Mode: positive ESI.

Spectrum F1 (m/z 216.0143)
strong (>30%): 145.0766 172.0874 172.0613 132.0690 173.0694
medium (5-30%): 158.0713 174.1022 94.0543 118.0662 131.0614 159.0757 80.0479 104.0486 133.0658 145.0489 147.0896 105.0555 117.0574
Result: No confident formula. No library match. Eluted at 0.3 min.

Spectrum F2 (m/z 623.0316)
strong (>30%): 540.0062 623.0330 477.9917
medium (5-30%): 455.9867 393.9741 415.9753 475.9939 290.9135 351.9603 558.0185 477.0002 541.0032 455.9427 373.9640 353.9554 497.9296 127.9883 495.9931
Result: No confident formula. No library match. Eluted at 1.6 min.

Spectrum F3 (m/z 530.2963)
strong (>30%): 229.1537 [C11H21N2O3+] 155.0817 [C7H11N2O2+] 127.0855
medium (5-30%): 230.1587 284.1430 [C21H18N+] 128.0901 285.1384 [C20H17N2+] 256.1457 [C15H18N3O+] 227.0040 208.9612 371.2108 302.1518 411.2090 399.0580 156.0895 170.0608 [C11H8NO+] 199.1817 [C11H23N2O+] 80.9485
Result: Tentative composition C27H40N5O6+. A better scan would help confirm this. Eluted at 4.0 min.
Structure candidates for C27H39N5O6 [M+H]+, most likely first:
- CCC(C)C(NC(=O)C1CCCN1C(=O)C(Cc1ccccc1)NC(=O)C1CCCN1C(=O)CN)C(=O)O 10%
- CC(C)CC(NC(=O)C1CCCN1C(=O)C(Cc1ccccc1)NC(=O)C1CCCN1C(=O)CN)C(=O)O 5%
- not listed 85%

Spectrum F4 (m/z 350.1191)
strong (>30%): 160.0429 [C6H10NO2S+] 106.0650 [C7H8N+] 114.0366 [C5H8NS+] 309.1641
medium (5-30%): 189.0670 [C10H9N2O2+] 161.0481 175.0827 201.0602 289.1004 [C15H17N2O2S+ (CH3NO2 lost)] 185.0685 333.0930 [C16H17N2O4S+ (NH3 lost)] 120.0616 186.9908 224.0455 259.0715 [C13H11N2O4+ (C3H9NS lost)] 307.1090 [C15H19N2O3S+ (HNCO lost)] 217.0668 115.0402
Result: Tentatively Ampicillin, CC1(C)SC2C(NC(=O)C(N)c3ccccc3)C(=O)N2C1C(=O)O or a related isomer (C16H19N3O4S, [M+H]+). Eluted at 4.4 min.
Structure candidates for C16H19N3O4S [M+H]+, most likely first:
- Ampicillin, CC1(C)SC2C(NC(=O)C(N)c3ccccc3)C(=O)N2C1C(=O)O 62%
- not listed 38%

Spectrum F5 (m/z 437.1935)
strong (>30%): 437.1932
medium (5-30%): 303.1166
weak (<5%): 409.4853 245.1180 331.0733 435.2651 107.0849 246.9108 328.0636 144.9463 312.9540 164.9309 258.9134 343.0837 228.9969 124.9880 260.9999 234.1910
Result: Tentative composition C24H30NaO6+. A better scan would help confirm this. Eluted at 6.1 min.

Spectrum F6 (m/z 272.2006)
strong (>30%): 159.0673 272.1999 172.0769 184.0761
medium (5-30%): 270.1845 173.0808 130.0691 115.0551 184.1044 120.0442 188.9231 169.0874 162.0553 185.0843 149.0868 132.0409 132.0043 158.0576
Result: Small ions: 115.0551 C9H7+. No confident formula. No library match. Eluted at 6.3 min.

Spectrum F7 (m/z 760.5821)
strong (>30%): 184.0728 [C5H15NO4P+]
medium (5-30%): 615.5344 [C40H71O4+] 231.0953 184.1016 176.0409 185.0765 506.3436 247.0798 310.8720 497.3148 429.1157 137.0650 229.1894 429.2433 468.2015 340.1553 579.5224 758.5850
Result: Probably PC 34:1, C42H82NO8P, as [M+H]+. Eluted at 7.0 min.

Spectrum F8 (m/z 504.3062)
strong (>30%): 461.2646 [C21H43NaO7P+ (C2H5N lost)] 341.3048 [C21H41O3+]
medium (5-30%): 195.0063 504.3009 [precursor] 462.2659 443.2567 [C21H41NaO6P+ (C2H7NO lost)] 342.3076 444.2537 196.0103 445.2085 83.0872 120.9646 381.3068 458.3016 [C22H46NNaO5P+ (CH2O2 lost)] 265.2596 382.2915 [C20H41NNaO4+] 451.2012 224.2063
Result: A weak lead: LPE 18:0, C23H48NO7P, [M+Na]+. Eluted at 7.4 min.

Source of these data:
Organism listed for the study: Homo sapiens
Mass spectrometer: maXis
Preparation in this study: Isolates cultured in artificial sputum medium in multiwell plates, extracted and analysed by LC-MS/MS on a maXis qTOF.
Material: culture
Medium: artificial sputum medium
Project: CF Strains ASM Media
Repository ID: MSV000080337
